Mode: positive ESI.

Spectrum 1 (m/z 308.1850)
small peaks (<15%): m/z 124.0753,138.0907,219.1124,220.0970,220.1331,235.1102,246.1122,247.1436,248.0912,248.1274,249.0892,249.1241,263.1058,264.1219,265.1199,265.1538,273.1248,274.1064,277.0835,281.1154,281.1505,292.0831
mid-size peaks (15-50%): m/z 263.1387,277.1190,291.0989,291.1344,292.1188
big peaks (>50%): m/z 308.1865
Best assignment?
Reads as metal adduct ion. Elutes at 154 s.

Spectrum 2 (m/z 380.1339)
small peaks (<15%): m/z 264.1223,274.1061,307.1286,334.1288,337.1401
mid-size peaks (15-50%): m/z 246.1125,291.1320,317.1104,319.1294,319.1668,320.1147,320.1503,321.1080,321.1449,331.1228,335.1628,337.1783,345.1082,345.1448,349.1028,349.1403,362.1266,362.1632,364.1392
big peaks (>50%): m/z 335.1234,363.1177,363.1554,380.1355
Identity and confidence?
Reads as metal adduct ion. Elutes at 154 s.

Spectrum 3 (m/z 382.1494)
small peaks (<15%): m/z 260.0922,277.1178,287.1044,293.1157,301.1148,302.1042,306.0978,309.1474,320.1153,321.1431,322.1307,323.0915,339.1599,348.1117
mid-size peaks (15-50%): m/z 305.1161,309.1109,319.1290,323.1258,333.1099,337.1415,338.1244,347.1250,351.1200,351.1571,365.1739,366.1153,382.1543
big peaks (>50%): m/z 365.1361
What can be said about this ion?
Reads as metal adduct ion. Elutes at 156 s.

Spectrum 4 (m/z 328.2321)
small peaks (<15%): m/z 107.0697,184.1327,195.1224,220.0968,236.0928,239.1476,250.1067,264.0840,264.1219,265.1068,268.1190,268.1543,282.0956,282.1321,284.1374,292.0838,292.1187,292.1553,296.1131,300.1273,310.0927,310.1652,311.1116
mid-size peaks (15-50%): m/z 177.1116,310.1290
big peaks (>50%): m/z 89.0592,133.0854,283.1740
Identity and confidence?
Likely formula C14H30O7 ([M+NH4]+, ion C14H34NO7+). Elutes at 157 s.
Structure candidates for C14H30O7 [M+NH4]+, most likely first: 10% CCOCCOCCOCCOCCOCCOCCO | 4% CCC(O)COCCOCCOCCOCCOCCO | 86% something else
Peak assignments: 89.0592 C4H9O2+ | 107.0697 C4H11O3+ | 133.0854 C6H13O3+ | 177.1116 C8H17O4+ | 195.1224 C8H19O5+ | 239.1476 C10H23O6+ (C4H11NO lost) | 283.1740 C12H27O7+ (C2H7N lost)

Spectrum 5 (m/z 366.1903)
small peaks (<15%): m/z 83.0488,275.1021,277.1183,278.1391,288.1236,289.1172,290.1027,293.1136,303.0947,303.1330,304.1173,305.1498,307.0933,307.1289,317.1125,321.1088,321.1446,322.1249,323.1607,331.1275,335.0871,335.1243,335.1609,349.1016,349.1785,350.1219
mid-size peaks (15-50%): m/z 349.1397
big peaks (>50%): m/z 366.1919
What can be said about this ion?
Small ions: 83.0488 C5H7O+. Elutes at 157 s.

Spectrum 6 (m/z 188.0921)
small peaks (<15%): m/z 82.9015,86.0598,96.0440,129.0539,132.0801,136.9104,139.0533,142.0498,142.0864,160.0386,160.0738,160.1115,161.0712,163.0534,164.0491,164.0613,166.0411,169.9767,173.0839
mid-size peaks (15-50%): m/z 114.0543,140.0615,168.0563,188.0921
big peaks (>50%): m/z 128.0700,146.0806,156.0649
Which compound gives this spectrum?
Likely formula C8H13NO4 ([M+H]+, ion C8H14NO4+). Elutes at 160 s.
Peak assignments: 114.0543 C5H8NO2+ (C3H6O2 lost) | 128.0700 C6H10NO2+ (C2H4O2 lost) | 146.0806 C6H12NO3+ (C2H2O lost) | 156.0649 C7H10NO3+ (CH4O lost) | 188.0921 C8H14NO4+ precursor

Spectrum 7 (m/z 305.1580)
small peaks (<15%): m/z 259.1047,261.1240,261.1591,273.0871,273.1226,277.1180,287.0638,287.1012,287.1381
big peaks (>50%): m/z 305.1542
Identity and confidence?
Composition C12H26NaO7+; not identified further. Another ion of the same compound would help confirm this. Elutes at 160 s.

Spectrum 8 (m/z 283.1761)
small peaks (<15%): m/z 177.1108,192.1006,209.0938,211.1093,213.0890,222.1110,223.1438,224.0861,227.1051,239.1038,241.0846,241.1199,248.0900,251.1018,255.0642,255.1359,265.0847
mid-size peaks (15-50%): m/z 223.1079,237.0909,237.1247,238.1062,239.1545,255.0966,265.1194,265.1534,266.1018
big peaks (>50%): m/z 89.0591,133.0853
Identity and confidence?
Tentatively Hexaethylene glycol, OCCOCCOCCOCCOCCOCCO (C12H26O7, [M+H]+). Elutes at 161 s.

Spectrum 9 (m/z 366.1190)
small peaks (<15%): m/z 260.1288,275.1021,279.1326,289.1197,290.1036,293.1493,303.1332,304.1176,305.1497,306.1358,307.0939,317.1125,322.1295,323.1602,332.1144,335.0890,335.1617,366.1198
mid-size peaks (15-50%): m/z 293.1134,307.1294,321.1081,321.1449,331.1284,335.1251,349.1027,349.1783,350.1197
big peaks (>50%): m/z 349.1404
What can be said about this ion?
Precursor loses CO2 to 322.1295. Elutes at 161 s.

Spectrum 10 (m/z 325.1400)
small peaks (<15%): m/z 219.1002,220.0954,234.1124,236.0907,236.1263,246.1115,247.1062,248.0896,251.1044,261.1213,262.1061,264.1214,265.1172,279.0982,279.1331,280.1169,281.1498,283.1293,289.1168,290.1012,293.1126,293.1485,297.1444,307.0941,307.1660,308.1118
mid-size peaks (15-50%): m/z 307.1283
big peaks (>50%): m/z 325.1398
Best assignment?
Likely formula C15H20N2O6 ([M+H]+, ion C15H21N2O6+). Elutes at 162 s.
Peak assignments: 219.1002 C13H15O3+ | 220.0954 C12H14NO3+ | 234.1124 C13H16NO3+ (C2H5NO3 lost) | 236.0907 C12H14NO4+ (C3H7NO2 lost) | 236.1263 C13H18NO3+ (C2H3NO3 lost) | 246.1115 C14H16NO3+ (CH5NO3 lost) | 247.1062 C13H15N2O3+ (C2H6O3 lost) | 248.0896 C13H14NO4+ (C2H7NO2 lost) | 261.1213 C14H17N2O3+ (CH2O2 + H2O lost) | 262.1061 C14H16NO4+ (CH5NO2 lost) | 264.1214 C14H18NO4+ (CH3NO2 lost) | 265.1172 C13H17N2O4+ (C2H4O2 lost) | 279.1331 C14H19N2O4+ (CH2O2 lost) | 280.1169 C14H18NO5+ (CH3NO lost) | 289.1168 C15H17N2O4+ (2 H2O lost) | 290.1012 C15H16NO5+ (H2O + NH3 lost) | 293.1126 C14H17N2O5+ (CH4O lost) | 297.1444 C14H21N2O5+ (CO lost) | 307.1283 C15H19N2O5+ (H2O lost) | 308.1118 C15H18NO6+ (NH3 lost) | 325.1398 C15H21N2O6+ precursor

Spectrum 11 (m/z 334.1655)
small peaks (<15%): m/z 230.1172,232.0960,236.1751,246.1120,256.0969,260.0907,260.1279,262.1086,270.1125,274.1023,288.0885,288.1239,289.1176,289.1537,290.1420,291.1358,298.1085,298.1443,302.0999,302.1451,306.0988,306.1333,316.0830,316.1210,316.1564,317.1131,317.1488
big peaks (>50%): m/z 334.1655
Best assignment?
Precursor loses C2H4 to 306.1333, 2 H2O to 298.1443, C2H6O to 288.1239. Elutes at 163 s.

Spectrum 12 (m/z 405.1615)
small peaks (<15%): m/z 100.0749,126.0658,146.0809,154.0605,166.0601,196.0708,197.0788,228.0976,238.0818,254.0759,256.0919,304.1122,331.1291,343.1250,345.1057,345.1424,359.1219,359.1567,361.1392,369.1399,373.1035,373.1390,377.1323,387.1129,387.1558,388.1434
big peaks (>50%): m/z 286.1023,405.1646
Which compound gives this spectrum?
Small ions: 154.0605 C6H8N3O2+. Tentative formulas, best first: C16H21N8O5+ 0.14; C15H25N4O9+ 0.09. Elutes at 164 s.

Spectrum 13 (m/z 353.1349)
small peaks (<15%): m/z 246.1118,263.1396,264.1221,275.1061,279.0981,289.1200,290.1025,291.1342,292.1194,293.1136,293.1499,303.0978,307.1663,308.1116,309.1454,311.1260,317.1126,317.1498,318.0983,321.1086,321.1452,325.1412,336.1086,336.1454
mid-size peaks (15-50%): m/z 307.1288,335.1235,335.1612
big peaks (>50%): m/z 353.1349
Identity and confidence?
Precursor loses H2O to 335.1235, CH4O to 321.1086, CH2O2 to 307.1288, C2H4O2 to 293.1136. Elutes at 165 s.

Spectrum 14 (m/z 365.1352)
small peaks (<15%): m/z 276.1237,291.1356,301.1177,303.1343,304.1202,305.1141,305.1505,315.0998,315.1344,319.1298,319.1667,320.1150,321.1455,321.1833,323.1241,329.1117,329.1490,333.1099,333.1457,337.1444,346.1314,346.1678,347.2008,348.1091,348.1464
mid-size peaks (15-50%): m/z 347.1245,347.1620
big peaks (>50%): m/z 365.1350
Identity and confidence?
Precursor loses H2O to 347.1245, CO2 to 321.1455, CH2O2 to 319.1298, C2H4O2 to 305.1141. Elutes at 167 s.

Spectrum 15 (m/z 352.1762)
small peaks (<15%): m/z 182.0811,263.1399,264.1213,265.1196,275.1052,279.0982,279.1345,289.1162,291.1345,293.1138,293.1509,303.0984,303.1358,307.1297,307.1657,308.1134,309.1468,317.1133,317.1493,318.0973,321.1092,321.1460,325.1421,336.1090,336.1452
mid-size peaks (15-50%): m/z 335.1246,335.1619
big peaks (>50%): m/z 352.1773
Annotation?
Reads as metal adduct ion. Elutes at 168 s.

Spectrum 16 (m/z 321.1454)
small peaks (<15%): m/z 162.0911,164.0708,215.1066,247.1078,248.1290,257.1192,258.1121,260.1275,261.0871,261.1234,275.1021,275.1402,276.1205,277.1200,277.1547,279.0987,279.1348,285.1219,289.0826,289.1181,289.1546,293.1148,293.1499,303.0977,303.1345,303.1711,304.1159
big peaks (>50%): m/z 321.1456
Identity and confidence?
Precursor loses H2O to 303.1345, CH4O to 289.1181, CH2O2 to 275.1402, C2H4O2 to 261.1234. Elutes at 170 s.

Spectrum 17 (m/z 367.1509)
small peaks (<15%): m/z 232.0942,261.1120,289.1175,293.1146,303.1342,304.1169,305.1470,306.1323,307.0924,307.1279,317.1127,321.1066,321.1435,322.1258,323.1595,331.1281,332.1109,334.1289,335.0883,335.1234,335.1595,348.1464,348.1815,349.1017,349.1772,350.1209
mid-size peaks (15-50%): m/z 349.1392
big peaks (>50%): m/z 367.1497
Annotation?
Tentative composition C20H24NaO5+. This scan alone may not settle the call. Elutes at 172 s.
Peak assignments: 261.1120 C15H17O4+ | 289.1175 C18H18NaO2+ (C2H6O3 lost) | 293.1146 C17H18NaO3+ (C3H6O2 lost) | 303.1342 C19H20NaO2+ (CH2O2 + H2O lost) | 307.0924 C17H16NaO4+ (C3H8O lost) | 307.1279 C18H20NaO3+ (C2H4O2 lost) | 321.1435 C19H22NaO3+ (CH2O2 lost) | 323.1595 C19H24NaO3+ (CO2 lost) | 335.1234 C19H20NaO4+ (CH4O lost) | 349.1392 C20H22NaO4+ (H2O lost) | 367.1497 C20H24NaO5+ precursor

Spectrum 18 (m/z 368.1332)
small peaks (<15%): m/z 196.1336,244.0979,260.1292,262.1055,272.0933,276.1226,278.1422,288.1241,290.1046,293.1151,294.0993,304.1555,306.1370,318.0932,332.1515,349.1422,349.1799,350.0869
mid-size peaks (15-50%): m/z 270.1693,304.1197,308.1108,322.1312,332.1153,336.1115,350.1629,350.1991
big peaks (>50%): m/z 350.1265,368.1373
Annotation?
Reads as metal adduct ion. This scan alone may not settle the call. Elutes at 174 s.

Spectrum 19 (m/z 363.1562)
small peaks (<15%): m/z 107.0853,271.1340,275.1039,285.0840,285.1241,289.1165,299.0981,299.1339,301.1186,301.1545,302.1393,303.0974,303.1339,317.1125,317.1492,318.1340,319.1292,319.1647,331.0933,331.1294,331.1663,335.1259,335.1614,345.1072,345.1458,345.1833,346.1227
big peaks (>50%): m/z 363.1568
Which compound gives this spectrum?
Tentative composition C19H19N6O2+. Another ion of the same compound would help confirm this. Elutes at 175 s.

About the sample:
Source given for the study: environmental samples
Acquired on: Q Exactive
Setting: Eastern Tropical North Pacific, deep water (>500 m)
Material: deep seawater dissolved organic matter
Project: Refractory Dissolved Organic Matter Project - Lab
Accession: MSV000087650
